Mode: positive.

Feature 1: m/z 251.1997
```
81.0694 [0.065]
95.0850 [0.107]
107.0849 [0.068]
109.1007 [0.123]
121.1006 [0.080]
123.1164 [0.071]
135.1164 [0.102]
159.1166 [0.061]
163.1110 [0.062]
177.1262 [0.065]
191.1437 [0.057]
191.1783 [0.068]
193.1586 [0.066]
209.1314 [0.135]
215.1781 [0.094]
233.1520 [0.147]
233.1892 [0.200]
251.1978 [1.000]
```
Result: Neutral losses: H2O to 233.1892, 2 H2O to 215.1781, C2H4O2 to 191.1783. Fragments with one fitting formula: 163.1110 C11H15O+, 135.1164 C10H15+, 123.1164 C9H15+, 121.1006 C9H13+, 109.1007 C8H13+, 107.0849 C8H11+, 95.0850 C7H11+, 81.0694 C6H9+. Observed at 9.7 min.

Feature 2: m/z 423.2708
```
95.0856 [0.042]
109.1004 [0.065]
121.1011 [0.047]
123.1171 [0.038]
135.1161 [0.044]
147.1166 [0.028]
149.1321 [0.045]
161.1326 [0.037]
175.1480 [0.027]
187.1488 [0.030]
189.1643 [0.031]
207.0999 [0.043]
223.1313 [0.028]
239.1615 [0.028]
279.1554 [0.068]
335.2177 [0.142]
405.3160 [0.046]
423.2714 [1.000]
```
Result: Fragments with one fitting formula: 161.1326 C12H17+, 149.1321 C11H17+, 147.1166 C11H15+, 135.1161 C10H15+, 123.1171 C9H15+, 121.1011 C9H13+, 109.1004 C8H13+, 95.0856 C7H11+. Candidate ion formulas, none certain: C22H38F3O4+ 0.18. Observed at 9.7 min.

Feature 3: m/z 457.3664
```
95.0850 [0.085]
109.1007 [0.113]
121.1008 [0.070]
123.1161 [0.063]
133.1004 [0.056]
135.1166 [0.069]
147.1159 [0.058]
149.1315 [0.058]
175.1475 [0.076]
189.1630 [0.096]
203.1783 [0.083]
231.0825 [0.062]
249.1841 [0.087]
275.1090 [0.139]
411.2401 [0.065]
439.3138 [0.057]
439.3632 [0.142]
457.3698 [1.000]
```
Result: Fragments with one fitting formula: 149.1315 C11H17+, 147.1159 C11H15+, 135.1166 C10H15+, 133.1004 C10H13+, 123.1161 C9H15+, 121.1008 C9H13+, 109.1007 C8H13+, 95.0850 C7H11+. Observed at 9.8 min.

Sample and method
Source given for the study: environmental samples
Instrument: LTQ Orbitrap Elite
Material: sea spray aerosol on filter
Title: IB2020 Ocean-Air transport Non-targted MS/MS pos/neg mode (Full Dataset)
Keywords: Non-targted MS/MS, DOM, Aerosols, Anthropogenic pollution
